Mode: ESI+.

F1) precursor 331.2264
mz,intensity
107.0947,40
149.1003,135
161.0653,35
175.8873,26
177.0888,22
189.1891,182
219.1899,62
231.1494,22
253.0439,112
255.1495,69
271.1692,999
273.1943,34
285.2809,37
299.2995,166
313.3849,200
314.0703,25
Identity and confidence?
Ion formula probably C21H31O3+. Class: Prenol lipids. Estimated probability 0.86. Elutes at 1080 s.
Peak formulas, by exact mass: 271.1692 C18H23O2+

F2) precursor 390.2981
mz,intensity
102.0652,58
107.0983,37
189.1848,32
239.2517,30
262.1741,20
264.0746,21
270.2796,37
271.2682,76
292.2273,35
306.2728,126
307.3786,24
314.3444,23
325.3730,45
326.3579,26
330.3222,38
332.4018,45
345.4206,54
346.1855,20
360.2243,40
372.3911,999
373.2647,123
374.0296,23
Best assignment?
Ion formula C22H41NNaO3+; adduct and structure open. This ion alone may not settle the call. Some main peaks are unassigned, so the spectrum may be mixed. Elutes at 1158 s.

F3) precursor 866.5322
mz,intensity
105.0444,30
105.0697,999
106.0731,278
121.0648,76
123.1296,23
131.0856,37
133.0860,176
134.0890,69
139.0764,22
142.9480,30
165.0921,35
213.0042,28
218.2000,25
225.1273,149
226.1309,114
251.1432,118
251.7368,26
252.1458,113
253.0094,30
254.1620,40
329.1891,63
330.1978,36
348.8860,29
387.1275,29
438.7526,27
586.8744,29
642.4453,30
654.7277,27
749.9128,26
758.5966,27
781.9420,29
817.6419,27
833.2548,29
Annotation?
By mass alone: 133.0860 C6H13O3+, 121.0648 C8H9O+, 105.0697 C8H9+. Possible markers: 133.0860 (polyethylene glycol unit). Elutes at 1015 s.

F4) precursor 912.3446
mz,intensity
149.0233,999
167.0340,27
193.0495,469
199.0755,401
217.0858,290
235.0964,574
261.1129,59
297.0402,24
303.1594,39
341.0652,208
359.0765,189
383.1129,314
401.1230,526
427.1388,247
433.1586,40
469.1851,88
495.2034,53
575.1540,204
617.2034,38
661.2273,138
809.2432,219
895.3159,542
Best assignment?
Likely formula C49H50O16 ([M+NH4]+, ion C49H54NO16+). Estimated probability 0.86. Elutes at 1257 s.
Peak formulas, by exact mass: 149.0233 C8H5O3+ | 193.0495 C10H9O4+ | 199.0755 C13H11O2+ | 217.0858 C13H13O3+ | 235.0964 C13H15O4+ | 261.1129 C15H17O4+ | 341.0652 C18H13O7+ | 359.0765 C18H15O8+ | 383.1129 C21H19O7+ | 401.1230 C21H21O8+ | 427.1388 C23H23O8+ | 469.1851 C26H29O8+ | 575.1540 C31H27O11+ | 661.2273 C36H37O12+ | 809.2432 C44H41O15+ | 895.3159 C49H51O16+

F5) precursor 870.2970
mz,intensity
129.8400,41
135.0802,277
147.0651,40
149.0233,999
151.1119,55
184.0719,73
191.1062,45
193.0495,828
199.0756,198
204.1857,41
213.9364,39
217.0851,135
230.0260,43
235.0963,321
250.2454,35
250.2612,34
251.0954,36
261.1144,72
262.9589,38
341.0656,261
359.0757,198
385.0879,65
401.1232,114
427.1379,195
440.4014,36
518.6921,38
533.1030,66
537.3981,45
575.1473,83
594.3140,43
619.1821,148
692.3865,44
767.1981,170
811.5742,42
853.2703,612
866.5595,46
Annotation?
Ion formula probably C46H48NO16+. Estimated probability 0.66. Elutes at 1121 s.
Peak formulas, by exact mass: 135.0802 C9H11O+ | 147.0651 C6H11O4+ | 149.0233 C8H5O3+ | 151.1119 C10H15O+ | 191.1062 C12H15O2+ | 193.0495 C10H9O4+ | 199.0756 C13H11O2+ | 217.0851 C13H13O3+ | 235.0963 C13H15O4+ | 341.0656 C18H13O7+ | 359.0757 C18H15O8+ | 401.1232 C21H21O8+ | 427.1379 C23H23O8+ | 619.1821 C33H31O12+ | 767.1981 C41H35O15+ | 853.2703 C46H45O16+

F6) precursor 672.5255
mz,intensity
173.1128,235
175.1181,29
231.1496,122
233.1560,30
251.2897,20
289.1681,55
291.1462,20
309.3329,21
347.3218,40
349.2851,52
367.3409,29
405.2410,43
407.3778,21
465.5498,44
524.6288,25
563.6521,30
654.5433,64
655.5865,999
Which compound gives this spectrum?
Ion formula C34H74NO11+; adduct and structure open. This scan alone may not settle the call. Some main peaks are unassigned, so the spectrum may be mixed. Elutes at 1060 s.

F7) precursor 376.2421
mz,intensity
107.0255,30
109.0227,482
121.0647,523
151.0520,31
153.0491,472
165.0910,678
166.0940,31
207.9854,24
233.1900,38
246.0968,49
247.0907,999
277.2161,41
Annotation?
Ion formula probably C20H37ClNO3+. What was isolated is the M+2 isotope of that ion. Elutes at 1237 s.

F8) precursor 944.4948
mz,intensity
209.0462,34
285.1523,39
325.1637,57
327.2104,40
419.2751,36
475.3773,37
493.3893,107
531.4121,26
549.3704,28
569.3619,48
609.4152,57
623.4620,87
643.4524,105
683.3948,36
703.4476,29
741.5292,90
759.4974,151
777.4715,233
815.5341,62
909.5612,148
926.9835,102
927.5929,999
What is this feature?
Ion formula probably C57H70NO11+. This scan alone may not settle the call. Some main peaks are unassigned, so the spectrum may be mixed. Elutes at 1029 s.

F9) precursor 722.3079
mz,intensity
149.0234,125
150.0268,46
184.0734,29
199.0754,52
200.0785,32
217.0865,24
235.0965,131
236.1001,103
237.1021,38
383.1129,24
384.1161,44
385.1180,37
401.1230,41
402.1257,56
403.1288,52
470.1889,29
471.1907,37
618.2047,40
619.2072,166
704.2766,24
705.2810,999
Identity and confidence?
Mass differences fit NH3 to 705.2810. Candidate ion formulas, none certain: C41H44N3O9+ 0.15. Elutes at 1146 s.

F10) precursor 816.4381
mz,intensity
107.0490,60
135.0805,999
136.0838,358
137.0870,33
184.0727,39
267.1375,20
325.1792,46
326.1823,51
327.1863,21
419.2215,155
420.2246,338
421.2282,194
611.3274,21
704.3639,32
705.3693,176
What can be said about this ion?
Ion formula probably C51H60NO8+. What was isolated is the M+2 isotope of that ion. Estimated probability 0.55. Elutes at 1029 s.

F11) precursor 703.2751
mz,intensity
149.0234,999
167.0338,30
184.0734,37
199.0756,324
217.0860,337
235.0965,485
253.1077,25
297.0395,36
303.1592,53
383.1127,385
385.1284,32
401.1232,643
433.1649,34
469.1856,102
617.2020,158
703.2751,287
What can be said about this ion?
Candidate ion formulas, none certain: C39H43O12+ 0.66. Top candidate: [M+H]+ of C39H42O12. If C39H43O12+: main product ions: 617.2020 C34H33O11+, 469.1856 C26H29O8+, 401.1232 C21H21O8+, 383.1127 C21H19O7+, 303.1592 C18H23O4+, 235.0965 C13H15O4+, 217.0860 C13H13O3+, 199.0756 C13H11O2+, 149.0234 C8H5O3+. Elutes at 1139 s.

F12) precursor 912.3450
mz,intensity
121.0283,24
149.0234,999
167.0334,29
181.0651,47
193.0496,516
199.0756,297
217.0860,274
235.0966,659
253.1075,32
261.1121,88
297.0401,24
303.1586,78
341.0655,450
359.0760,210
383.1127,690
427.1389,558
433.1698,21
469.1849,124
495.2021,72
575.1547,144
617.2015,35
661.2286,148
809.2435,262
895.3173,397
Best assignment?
Likely formula C49H50O16 ([M+NH4]+, ion C49H54NO16+). Estimated probability 0.86. Elutes at 1194 s.
Peak formulas, by exact mass: 149.0234 C8H5O3+ | 181.0651 C13H9O+ | 193.0496 C10H9O4+ | 199.0756 C13H11O2+ | 217.0860 C13H13O3+ | 235.0966 C13H15O4+ | 261.1121 C15H17O4+ | 303.1586 C18H23O4+ | 341.0655 C18H13O7+ | 359.0760 C18H15O8+ | 383.1127 C21H19O7+ | 427.1389 C23H23O8+ | 469.1849 C26H29O8+ | 495.2021 C28H31O8+ | 575.1547 C31H27O11+ | 661.2286 C36H37O12+ | 809.2435 C44H41O15+ | 895.3173 C49H51O16+

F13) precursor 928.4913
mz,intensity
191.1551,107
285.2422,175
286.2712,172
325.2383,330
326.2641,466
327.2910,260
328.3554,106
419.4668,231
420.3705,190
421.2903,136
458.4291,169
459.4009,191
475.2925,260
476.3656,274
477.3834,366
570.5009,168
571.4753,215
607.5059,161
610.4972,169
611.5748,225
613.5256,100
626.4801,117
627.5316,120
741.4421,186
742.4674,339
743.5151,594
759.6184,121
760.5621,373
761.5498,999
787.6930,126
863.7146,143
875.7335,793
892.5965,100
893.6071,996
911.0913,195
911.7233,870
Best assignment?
Ion formula probably C57H68NO10+. What was isolated is the M+2 isotope of that ion. Elutes at 1231 s.

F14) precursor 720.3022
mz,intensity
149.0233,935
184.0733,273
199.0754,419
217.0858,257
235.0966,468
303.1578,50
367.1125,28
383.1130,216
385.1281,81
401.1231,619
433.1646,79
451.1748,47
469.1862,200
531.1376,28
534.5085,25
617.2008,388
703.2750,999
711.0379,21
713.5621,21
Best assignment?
Ion formula probably C39H46NO12+. Estimated probability 0.69. Elutes at 1246 s.
Peak formulas, by exact mass: 149.0233 C8H5O3+ | 184.0733 C9H12O4+• | 199.0754 C13H11O2+ | 217.0858 C13H13O3+ | 235.0966 C13H15O4+ | 303.1578 C18H23O4+ | 383.1130 C21H19O7+ | 385.1281 C21H21O7+ | 401.1231 C21H21O8+ | 433.1646 C26H25O6+ | 451.1748 C26H27O7+ | 469.1862 C26H29O8+ | 617.2008 C34H33O11+ | 703.2750 C39H43O12+

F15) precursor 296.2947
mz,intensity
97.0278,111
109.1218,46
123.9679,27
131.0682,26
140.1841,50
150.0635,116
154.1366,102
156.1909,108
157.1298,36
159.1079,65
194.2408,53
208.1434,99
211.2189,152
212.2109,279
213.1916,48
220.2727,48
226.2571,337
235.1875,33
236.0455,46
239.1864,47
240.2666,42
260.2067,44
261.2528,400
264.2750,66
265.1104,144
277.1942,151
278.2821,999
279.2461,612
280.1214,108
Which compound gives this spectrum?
Ion formula probably C19H38NO+. Some main peaks are unassigned, so the spectrum may be mixed. Elutes at 1076 s.

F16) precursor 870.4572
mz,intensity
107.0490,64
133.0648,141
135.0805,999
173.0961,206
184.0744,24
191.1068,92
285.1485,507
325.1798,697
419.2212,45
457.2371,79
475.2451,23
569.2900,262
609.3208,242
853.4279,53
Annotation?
Likely formula C54H60O9 ([M+NH4]+, ion C54H64NO9+). Class: Benzene and substituted derivatives. Estimated probability 0.82. Elutes at 1240 s.
Structure candidates for C54H60O9 [M+NH4]+, most likely first: 16% CC1(C)c2ccc(cc2)OCC(O)COc2ccc(cc2)C(C)(C)c2ccc(cc2)OCC(O)COc2ccc(cc2)C(C)(C)c2ccc(cc2)OCC(O)COc2ccc1cc2 | 6% CC(C)(c1ccc(O)cc1)c1ccc(OCC(O)COc2ccc(C(C)(C)c3ccc(OCC(O)COc4ccc(C(C)(C)c5ccc(OCC6CO6)cc5)cc4)cc3)cc2)cc1 (in silico) | 3% C=C(C)c1ccccc1OCC(O)COc1ccc(C(C)(C)c2ccc(OCC(O)COc3ccc(C(C)(C)c4ccc(OCC(O)COc5ccccc5)cc4)cc3)cc2)cc1 (in silico) | 75% not listed
Peak formulas, by exact mass: 107.0490 C7H7O+ | 133.0648 C9H9O+ | 135.0805 C9H11O+ | 173.0961 C12H13O+ | 191.1068 C12H15O2+ | 285.1485 C18H21O3+ | 325.1798 C21H25O3+ | 419.2212 C27H31O4+ | 457.2371 C30H33O4+ | 569.2900 C36H41O6+ | 609.3208 C39H45O6+ | 853.4279 C54H61O9+

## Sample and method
Species: Homo sapiens
Instrument: LTQ Orbitrap Velos
Method: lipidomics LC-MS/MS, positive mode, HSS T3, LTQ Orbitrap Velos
Time: 12 h
Treatment: icMERS-CoV infection
Material: primary lung fibroblasts
Dataset: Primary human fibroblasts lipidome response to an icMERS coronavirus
